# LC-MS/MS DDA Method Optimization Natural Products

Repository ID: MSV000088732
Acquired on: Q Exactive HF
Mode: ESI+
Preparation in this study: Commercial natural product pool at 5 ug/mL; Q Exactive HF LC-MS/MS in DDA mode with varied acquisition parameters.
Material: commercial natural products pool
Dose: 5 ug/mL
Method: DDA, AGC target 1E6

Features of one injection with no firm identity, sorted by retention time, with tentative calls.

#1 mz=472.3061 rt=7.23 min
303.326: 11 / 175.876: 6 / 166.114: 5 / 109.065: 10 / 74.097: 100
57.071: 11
Ranked ion formulas (unconfirmed): C28H42NO5+ 0.39. Low-mass fragments fit 109.065 C7H9O+, 74.097 C4H12N+.

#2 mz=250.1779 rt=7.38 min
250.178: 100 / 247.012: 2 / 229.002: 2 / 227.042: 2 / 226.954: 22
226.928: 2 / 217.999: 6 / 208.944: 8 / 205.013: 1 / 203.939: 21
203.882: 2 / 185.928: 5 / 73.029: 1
Reads as inorganic or metal-containing ion.

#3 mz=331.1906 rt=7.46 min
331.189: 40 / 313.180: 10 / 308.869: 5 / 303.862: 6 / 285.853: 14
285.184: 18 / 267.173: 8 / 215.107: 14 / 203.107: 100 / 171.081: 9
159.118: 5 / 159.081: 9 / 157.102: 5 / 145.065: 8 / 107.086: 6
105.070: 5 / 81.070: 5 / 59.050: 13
Tentatively 15-Hydroxy-7-oxodehydroabietic acid, CC(C)(O)c1ccc2c(c1)C(=O)CC1C(C)(C(=O)O)CCCC21C (C20H26O4, [M+H]+).
Peaks:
59.050 = C3H7O+
81.070 = C6H9+
105.070 = C8H9+
107.086 = C8H11+
145.065 = C10H9O+
157.102 = C12H13+
159.081 = C11H11O+
159.118 = C12H15+
171.081 = C12H11O+
203.107 = C13H15O2+
215.107 = C14H15O2+
313.180 = C20H25O3+ (H2O lost)
331.189 = C20H27O4+ (precursor)
Possible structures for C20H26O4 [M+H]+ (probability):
15-Hydroxy-7-oxodehydroabietic acid, CC(C)(O)c1ccc2c(c1)C(=O)CC1C(C)(C(=O)O)CCCC21C: 0.52
not listed: 0.48

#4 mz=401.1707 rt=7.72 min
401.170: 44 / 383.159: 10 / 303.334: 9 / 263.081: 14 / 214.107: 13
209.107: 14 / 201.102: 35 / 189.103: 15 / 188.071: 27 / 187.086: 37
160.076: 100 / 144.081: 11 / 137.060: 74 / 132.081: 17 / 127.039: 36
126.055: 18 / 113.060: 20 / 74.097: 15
C21H25N2O6+; most likely C21H24N2O6 as [M+H]+. No structure assigned.
Peaks:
74.097 = C4H12N+
113.060 = C6H9O2+
126.055 = C6H8NO2+
127.039 = C6H7O3+
132.081 = C9H10N+
137.060 = C8H9O2+
144.081 = C10H10N+
160.076 = C10H10NO+
187.086 = C11H11N2O+
188.071 = C11H10NO2+
189.103 = C11H13N2O+
201.102 = C12H13N2O+
209.107 = C14H13N2+
214.107 = C10H16NO4+
401.170 = C21H25N2O6+ (precursor)

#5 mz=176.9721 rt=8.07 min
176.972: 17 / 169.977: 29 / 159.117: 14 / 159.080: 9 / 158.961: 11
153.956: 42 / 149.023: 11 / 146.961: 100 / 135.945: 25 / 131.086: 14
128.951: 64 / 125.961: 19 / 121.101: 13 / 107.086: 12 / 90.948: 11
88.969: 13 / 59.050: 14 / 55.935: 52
Reads as inorganic or metal-containing ion.

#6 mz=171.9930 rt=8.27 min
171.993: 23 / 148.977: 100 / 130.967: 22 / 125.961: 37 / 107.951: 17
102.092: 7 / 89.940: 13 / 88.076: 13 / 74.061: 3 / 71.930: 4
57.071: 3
Reads as inorganic or metal-containing ion.

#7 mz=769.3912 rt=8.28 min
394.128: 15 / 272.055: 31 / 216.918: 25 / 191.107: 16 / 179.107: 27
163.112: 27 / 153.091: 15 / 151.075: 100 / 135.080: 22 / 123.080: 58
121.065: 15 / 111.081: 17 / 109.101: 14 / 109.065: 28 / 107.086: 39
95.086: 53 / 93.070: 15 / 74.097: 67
[M+H]+ of C41H56N2O12; a weak lead is CCCNCc1c2c(O)c3c(O)c(C)c4c(c3c1O)C(=O)C(C)(OC=CC(OC)C(C)C(OC(C)=O)C(C)C(O)C(C)C(O)C(C)C=CC=C(C)C(=O)N2)O4 or something close to it.
Peaks:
74.097 = C4H12N+
93.070 = C7H9+
95.086 = C7H11+
107.086 = C8H11+
109.065 = C7H9O+
109.101 = C8H13+
111.081 = C7H11O+
121.065 = C8H9O+
123.080 = C8H11O+
135.080 = C9H11O+
151.075 = C9H11O2+
153.091 = C9H13O2+
163.112 = C11H15O+
179.107 = C11H15O2+
191.107 = C12H15O2+
272.055 = C14H10NO5+
Possible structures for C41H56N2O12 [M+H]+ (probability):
CCN(CC)C(=O)COc1cc2c(O)c3c(O)c(C)c4c(c13)C(=O)C(C)(OC=CC(OC)C(C)C(O)C(C)C(O)C(C)C(O)C(C)C=CC=C(C)C(=O)N2)O4: 0.29
CCCNCc1c2c(O)c3c(O)c(C)c4c(c3c1O)C(=O)C(C)(OC=CC(OC)C(C)C(OC(C)=O)C(C)C(O)C(C)C(O)C(C)C=CC=C(C)C(=O)N2)O4: 0.07
not listed: 0.64

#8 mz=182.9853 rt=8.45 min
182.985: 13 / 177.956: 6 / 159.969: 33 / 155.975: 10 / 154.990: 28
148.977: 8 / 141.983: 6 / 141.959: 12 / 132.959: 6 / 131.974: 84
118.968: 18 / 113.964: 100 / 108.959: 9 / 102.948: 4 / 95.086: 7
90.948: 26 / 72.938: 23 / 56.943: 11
Reads as inorganic or metal-containing ion.

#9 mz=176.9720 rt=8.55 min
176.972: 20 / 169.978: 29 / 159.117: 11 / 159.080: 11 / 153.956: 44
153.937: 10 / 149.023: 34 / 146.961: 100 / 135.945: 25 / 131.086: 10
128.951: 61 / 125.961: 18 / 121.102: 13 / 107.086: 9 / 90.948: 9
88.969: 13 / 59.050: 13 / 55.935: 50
Reads as inorganic or metal-containing ion.

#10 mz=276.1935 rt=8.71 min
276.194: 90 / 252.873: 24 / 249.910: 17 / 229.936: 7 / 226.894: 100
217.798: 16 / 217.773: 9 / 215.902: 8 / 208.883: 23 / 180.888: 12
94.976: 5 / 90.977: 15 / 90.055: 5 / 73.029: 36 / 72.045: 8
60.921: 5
Ion formula C15H27NNaO2+; adduct and structure open. This ion alone may not settle the call. Some main peaks are unassigned, so the spectrum may be mixed.

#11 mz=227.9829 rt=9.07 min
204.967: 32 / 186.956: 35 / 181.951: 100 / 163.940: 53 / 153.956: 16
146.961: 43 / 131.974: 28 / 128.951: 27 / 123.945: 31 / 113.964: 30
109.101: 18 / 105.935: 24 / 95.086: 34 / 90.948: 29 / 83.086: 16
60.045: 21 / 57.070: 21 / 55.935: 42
Reads as inorganic or metal-containing ion.

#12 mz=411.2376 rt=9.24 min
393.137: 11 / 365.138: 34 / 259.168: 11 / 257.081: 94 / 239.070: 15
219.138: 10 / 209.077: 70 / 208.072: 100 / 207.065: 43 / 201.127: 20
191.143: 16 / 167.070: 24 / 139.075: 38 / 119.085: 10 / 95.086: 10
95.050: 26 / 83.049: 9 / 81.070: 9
Ion formula C22H35O7+; adduct and structure open.

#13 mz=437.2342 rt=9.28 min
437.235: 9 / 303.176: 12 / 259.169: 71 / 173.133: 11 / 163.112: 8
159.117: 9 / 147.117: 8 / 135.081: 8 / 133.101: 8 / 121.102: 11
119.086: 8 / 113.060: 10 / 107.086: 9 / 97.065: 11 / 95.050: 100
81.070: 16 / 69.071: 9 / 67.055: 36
Low-mass fragments fit 173.133 C13H17+, 159.117 C12H15+, 147.117 C11H15+, 135.081 C9H11O+, 133.101 C10H13+, 121.102 C9H13+, 119.086 C9H11+, 113.060 C6H9O2+, 107.086 C8H11+, 97.065 C6H9O+, 95.050 C6H7O+, 81.070 C6H9+.

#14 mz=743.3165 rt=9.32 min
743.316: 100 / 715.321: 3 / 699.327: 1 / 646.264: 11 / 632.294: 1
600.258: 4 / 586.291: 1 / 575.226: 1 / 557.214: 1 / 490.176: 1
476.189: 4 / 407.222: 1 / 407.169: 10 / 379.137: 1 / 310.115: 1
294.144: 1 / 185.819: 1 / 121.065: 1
[M+K]+ of C37H48N6O8; a weak lead is Antibiotic A-54556B, CC=CC=CC=CC(=O)NC(Cc1ccccc1)C(=O)NC1COC(=O)C2CCCN2C(=O)C(C)NC(=O)C(C)N(C)C(=O)C2CCCN2C1=O or something close to it. Class: Peptidomimetics. This ion alone may not settle the call.
Peaks:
121.065 = C8H9O+
310.115 = C12H16N5O5+
407.169 = C17H28KN4O5+
600.258 = C31H39KN5O5+
646.264 = C32H41KN5O7+ (C5H7NO lost)
699.327 = C36H48KN6O6+ (CO2 lost)
715.321 = C36H48KN6O7+ (CO lost)
743.316 = C37H48KN6O8+ (precursor)

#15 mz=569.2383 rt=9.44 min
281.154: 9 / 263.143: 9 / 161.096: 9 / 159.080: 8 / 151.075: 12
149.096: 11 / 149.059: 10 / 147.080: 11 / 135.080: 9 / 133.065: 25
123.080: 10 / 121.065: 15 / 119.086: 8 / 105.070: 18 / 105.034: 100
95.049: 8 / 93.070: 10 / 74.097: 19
Ion formula C31H37O10+; adduct and structure open. Class: Prenol lipids.
Peaks:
93.070 = C7H9+
95.049 = C6H7O+
105.034 = C7H5O+
105.070 = C8H9+
119.086 = C9H11+
121.065 = C8H9O+
123.080 = C8H11O+
133.065 = C9H9O+
135.080 = C9H11O+
147.080 = C10H11O+
149.059 = C9H9O2+
149.096 = C10H13O+
151.075 = C9H11O2+
159.080 = C11H11O+
161.096 = C11H13O+
263.143 = C19H19O+
281.154 = C19H21O2+
Possible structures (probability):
Baccatin III, CC(=O)OC1C(=O)C2(C)C(O)CC3OCC3(OC(C)=O)C2C(OC(=O)c2ccccc2)C2(O)CC(O)C(C)=C1C2(C)C as [M+H-H2O]+: 0.30
CC(=O)OC1C(=O)C2(C)C=CC3OCC3(OC(C)=O)C2C(OC(=O)c2ccccc2)C2(O)CC(O)C(C)=C1C2(C)C as [M+H]+: 0.16
not listed: 0.54

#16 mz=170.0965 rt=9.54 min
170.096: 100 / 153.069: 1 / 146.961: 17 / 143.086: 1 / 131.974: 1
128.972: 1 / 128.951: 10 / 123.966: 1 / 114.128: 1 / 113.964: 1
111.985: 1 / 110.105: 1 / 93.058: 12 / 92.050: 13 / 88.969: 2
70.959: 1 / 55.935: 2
Ion formula C12H12N+; adduct and structure open.

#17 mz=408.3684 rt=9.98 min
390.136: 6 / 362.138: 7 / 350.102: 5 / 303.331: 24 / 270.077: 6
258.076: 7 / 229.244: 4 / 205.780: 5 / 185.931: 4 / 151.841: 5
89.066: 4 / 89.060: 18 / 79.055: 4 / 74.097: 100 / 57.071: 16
Best ion formula, uncertain: C22H50NO5+. This spectrum alone may not be enough to confirm it.
Peaks:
57.071 = C4H9+
79.055 = C6H7+

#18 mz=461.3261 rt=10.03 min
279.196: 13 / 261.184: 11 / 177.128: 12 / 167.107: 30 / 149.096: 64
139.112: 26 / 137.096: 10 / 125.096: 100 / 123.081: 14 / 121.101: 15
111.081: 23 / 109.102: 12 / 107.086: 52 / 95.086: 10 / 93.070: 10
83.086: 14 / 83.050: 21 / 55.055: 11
Best ion formula, uncertain: C28H45O5+.
Peaks:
55.055 = C4H7+
83.050 = C5H7O+
83.086 = C6H11+
93.070 = C7H9+
95.086 = C7H11+
107.086 = C8H11+
109.102 = C8H13+
111.081 = C7H11O+
121.101 = C9H13+
123.081 = C8H11O+
125.096 = C8H13O+
137.096 = C9H13O+
139.112 = C9H15O+
149.096 = C10H13O+
167.107 = C10H15O2+
177.128 = C12H17O+
279.196 = C17H27O3+

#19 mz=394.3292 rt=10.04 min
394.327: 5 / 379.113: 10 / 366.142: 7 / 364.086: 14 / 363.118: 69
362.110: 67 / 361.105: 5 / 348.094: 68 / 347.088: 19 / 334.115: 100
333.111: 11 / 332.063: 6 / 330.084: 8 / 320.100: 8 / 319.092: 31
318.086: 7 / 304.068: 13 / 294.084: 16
Ion formula C22H45NNaO3+; adduct and structure open. This ion alone may not settle the call. Some main peaks are unassigned, so the spectrum may be mixed.

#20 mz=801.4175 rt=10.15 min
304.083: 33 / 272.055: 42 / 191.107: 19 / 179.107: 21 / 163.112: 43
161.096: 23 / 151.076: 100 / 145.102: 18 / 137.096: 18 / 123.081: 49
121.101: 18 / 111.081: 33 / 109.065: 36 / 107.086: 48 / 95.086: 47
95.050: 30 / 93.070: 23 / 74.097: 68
Low-mass fragments fit 163.112 C11H15O+, 151.076 C9H11O2+, 145.102 C11H13+, 137.096 C9H13O+, 123.081 C8H11O+, 121.101 C9H13+, 111.081 C7H11O+, 109.065 C7H9O+, 107.086 C8H11+, 95.086 C7H11+, 95.050 C6H7O+, 93.070 C7H9+, 74.097 C4H12N+.

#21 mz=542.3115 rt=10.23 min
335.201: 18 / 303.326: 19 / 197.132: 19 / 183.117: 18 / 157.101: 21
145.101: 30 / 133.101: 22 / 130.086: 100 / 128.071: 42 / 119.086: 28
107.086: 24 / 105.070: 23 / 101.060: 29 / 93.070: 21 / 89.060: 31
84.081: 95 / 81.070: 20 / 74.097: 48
Ranked ion formulas (unconfirmed): C31H44NO7+ 0.81. Assuming C31H44NO7+: peaks explained: 335.201 C23H27O2+, 197.132 C15H17+, 183.117 C14H15+, 157.101 C12H13+, 145.101 C11H13+, 133.101 C10H13+, 130.086 C6H12NO2+, 128.071 C6H10NO2+, 119.086 C9H11+, 107.086 C8H11+, 105.070 C8H9+, 101.060 C5H9O2+, 93.070 C7H9+, 84.081 C5H10N+, 81.070 C6H9+, 74.097 C4H12N+.

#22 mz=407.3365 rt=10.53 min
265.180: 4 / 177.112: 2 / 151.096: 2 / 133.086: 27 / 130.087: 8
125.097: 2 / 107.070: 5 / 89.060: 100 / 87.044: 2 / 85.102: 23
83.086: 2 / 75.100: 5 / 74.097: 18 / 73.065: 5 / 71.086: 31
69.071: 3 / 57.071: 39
Likely Laureth-5, CCCCCCCCCCCCOCCOCCOCCOCCOCCO or a close isomer (C22H46O6, [M+H]+). Class: Organooxygen compounds.
Peaks:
57.071 = C4H9+
71.086 = C5H11+
73.065 = C4H9O+
85.102 = C6H13+
107.070 = C4H11O3+
Possible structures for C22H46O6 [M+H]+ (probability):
Laureth-5, CCCCCCCCCCCCOCCOCCOCCOCCOCCO: 0.79
not listed: 0.21

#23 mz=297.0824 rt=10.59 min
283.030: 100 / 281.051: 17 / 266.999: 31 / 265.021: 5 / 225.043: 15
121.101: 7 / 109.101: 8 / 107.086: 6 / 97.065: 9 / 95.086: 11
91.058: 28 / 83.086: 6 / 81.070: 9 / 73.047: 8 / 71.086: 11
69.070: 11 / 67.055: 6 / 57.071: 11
Low-mass fragments fit 97.065 C6H9O+, 95.086 C7H11+, 83.086 C6H11+, 81.070 C6H9+, 71.086 C5H11+, 69.070 C5H9+, 67.055 C5H7+.

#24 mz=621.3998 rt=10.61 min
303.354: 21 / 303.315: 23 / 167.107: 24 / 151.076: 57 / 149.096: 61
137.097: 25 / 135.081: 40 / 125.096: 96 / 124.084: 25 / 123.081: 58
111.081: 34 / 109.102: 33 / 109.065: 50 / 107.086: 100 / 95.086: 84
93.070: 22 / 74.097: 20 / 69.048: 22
Best ion formula, uncertain: C35H57O9+.
Peaks:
93.070 = C7H9+
95.086 = C7H11+
107.086 = C8H11+
109.065 = C7H9O+
109.102 = C8H13+
111.081 = C7H11O+
123.081 = C8H11O+
125.096 = C8H13O+
135.081 = C9H11O+
137.097 = C9H13O+
149.096 = C10H13O+
151.076 = C9H11O2+
167.107 = C10H15O2+

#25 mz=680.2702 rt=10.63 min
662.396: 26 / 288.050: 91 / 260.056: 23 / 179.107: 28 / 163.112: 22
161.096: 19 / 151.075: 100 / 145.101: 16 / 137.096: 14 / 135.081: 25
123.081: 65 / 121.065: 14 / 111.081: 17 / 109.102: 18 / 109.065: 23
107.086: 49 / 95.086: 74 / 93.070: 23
C36H42NO12+; most likely C36H41NO12 as [M+H]+. No structure assigned. Class: Naphthofurans.
Peaks:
93.070 = C7H9+
95.086 = C7H11+
107.086 = C8H11+
109.065 = C7H9O+
109.102 = C8H13+
111.081 = C7H11O+
121.065 = C8H9O+
123.081 = C8H11O+
135.081 = C9H11O+
137.096 = C9H13O+
145.101 = C11H13+
151.075 = C9H11O2+
161.096 = C11H13O+
163.112 = C11H15O+
179.107 = C11H15O2+
260.056 = C13H10NO5+
288.050 = C14H10NO6+
